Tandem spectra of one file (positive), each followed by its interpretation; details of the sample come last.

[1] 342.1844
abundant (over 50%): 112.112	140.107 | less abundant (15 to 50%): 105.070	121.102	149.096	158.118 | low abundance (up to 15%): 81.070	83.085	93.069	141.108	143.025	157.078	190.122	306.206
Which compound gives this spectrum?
Low-mass fragments fit 158.118 C8H16NO2+, 140.107 C8H14NO+, 121.102 C9H13+, 112.112 C7H14N+, 105.070 C8H9+, 93.069 C7H9+, 83.085 C6H11+, 81.070 C6H9+. Formula: undetermined. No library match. Elutes at 425 s.

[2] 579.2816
abundant (over 50%): 353.267 | less abundant (15 to 50%): 249.004	354.270 | low abundance (up to 15%): 115.037 [C3H8NaO3+]	155.009	198.977	230.994	301.143	339.292	341.053 [C11H17O10S+]	485.203	577.254	577.297	579.284 [C25H48NaO11S+ (precursor)]
Which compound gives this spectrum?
Likely the lipid SQMG 16:0 (C25H48O11S, [M+Na]+). Confidence 0.71. Elutes at 436 s.

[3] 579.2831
abundant (over 50%): 353.267 | less abundant (15 to 50%): 354.271 | low abundance (up to 15%): 115.037	149.021	212.987	230.994 [C6H8NaO6S+]	249.005	301.146	341.051 [C9H18NaO10S+]	355.271	395.275	481.316	561.262	579.281 [C25H48NaO11S+ (precursor)]
What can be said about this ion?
Likely the lipid SQMG 16:0 (C25H48O11S, [M+Na]+). Confidence 0.75. Elutes at 438 s.

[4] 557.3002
abundant (over 50%): 239.238 [C16H31O+]	313.275 [C19H37O3+] | less abundant (15 to 50%): 314.279 | low abundance (up to 15%): 85.101 [C6H13+]	95.085 [C7H11+]	109.101 [C8H13+]	123.116 [C9H15+]	137.133 [C10H17+]	191.001 [C6H7O5S+]	221.228 [C16H29+]	240.242	257.249 [C16H33O2+]	275.259	331.287
What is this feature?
Tentatively the lipid SQMG 16:0 (C25H48O11S, [M+H]+). Confidence 0.66. Elutes at 442 s.

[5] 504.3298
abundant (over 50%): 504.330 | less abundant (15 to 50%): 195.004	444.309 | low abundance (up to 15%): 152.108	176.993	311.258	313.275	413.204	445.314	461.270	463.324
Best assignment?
Precursor loses C2H4O2 to 444.309. Low-mass fragments fit 152.108 C9H14NO+. Formula: undetermined. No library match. Elutes at 443 s.

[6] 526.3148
abundant (over 50%): 341.306 [C21H41O3+ (loss of C3H8NO6P)] | less abundant (15 to 50%): 184.074 [C5H15NO4P+]	342.309 | low abundance (up to 15%): 88.040 [C3H6NO2+]	98.983	104.107 [C5H14NO+]	155.011 [C3H8O5P+]	173.022	198.976	267.270	354.303	355.303	421.275	524.375
Annotation?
Tentatively the lipid LPS 18:0 (C24H48NO9P, [M+H]+). Confidence 0.57. Elutes at 447 s.

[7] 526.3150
abundant (over 50%): 341.307 [C21H41O3+ (loss of C3H8NO6P)] | less abundant (15 to 50%): 155.011 [C3H8O5P+]	184.074 [C5H15NO4P+]	342.308	354.302 [C21H40NO3+ (loss of C3H9O6P)] | low abundance (up to 15%): 88.040 [C3H6NO2+]	104.106 [C5H14NO+]	109.101 [C8H13+]	173.022	198.976	267.269 [C18H35O+]	435.189	437.208	524.372
Best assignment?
Tentatively the lipid LPS 18:0 (C24H48NO9P, [M+H]+). Confidence 0.57. Elutes at 451 s.

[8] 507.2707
abundant (over 50%): 176.993 [C3H7NaO5P+]	195.004	313.276	507.270 [C22H45NaO9P+ (precursor)] | less abundant (15 to 50%): 104.106	184.073 [C9H12O4+•]	269.042	314.278	415.224 | low abundance (up to 15%): 353.267	433.235	489.259 [C22H43NaO8P+ (loss of H2O)]	505.250	505.332
Identity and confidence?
Likely the lipid LPG 16:0 (C22H45O9P, [M+Na]+). Confidence 0.90. Elutes at 453 s.

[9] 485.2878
abundant (over 50%): 313.275 [C19H37O3+ (loss of C3H9O6P)] | less abundant (15 to 50%): 314.277 | low abundance (up to 15%): 98.984 [H4O4P+]	155.011 [C3H8O5P+]	173.024	257.251	311.261	483.275
What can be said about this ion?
Likely the lipid LPG 16:0 (C22H45O9P, [M+H]+). Confidence 0.78. Elutes at 456 s.

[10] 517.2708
abundant (over 50%): 517.271 [C24H47KO7P+ (precursor)] | less abundant (15 to 50%): 485.245 [C23H43KO6P+ (loss of CH4O)] | low abundance (up to 15%): 192.007	303.078	453.222	455.234 [C22H41KO5P+ (loss of C2H6O2)]	456.238	457.248	486.245	487.259 [C23H45KO6P+ (loss of CH2O)]	488.262	489.283	515.319
Annotation?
Tentative composition C24H47KO7P+. This ion alone may not settle the call. Confidence 0.74. Elutes at 457 s.

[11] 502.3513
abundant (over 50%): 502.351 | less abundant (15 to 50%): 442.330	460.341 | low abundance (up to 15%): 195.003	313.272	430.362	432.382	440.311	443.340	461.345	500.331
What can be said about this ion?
Precursor loses C2H2O to 460.341, C2H4O2 to 442.330. Formula: undetermined. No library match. Elutes at 457 s.

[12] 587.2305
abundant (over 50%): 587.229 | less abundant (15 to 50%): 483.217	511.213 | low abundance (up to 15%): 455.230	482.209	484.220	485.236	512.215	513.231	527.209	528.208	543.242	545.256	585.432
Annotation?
Tentative composition C35H31N4O5+. This ion alone may not settle the call. Elutes at 474 s.

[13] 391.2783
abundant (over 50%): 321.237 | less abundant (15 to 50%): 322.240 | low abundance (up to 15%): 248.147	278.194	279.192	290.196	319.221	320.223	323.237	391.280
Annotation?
Tentative formulas, best first: C23H39N2OS+ 0.22. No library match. Elutes at 489 s.

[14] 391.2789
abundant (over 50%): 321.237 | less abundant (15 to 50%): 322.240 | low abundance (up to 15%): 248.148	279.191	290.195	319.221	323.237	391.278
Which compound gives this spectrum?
Tentative formulas, best first: C23H39N2OS+ 0.31. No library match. Elutes at 491 s.

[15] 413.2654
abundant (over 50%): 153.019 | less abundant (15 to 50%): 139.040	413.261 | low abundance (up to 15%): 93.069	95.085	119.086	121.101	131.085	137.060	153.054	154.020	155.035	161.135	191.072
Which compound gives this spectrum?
Low-mass fragments fit 139.040 C7H7O3+, 131.085 C10H11+, 121.101 C9H13+. Formula: undetermined. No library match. Elutes at 493 s.

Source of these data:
Organism or sample type: Kyphosus hawaiiensis
Instrument: maXis
Preparation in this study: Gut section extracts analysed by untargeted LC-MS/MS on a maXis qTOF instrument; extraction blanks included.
Treatment: wild diet
Setting: wild-caught
Material: stomach
Study: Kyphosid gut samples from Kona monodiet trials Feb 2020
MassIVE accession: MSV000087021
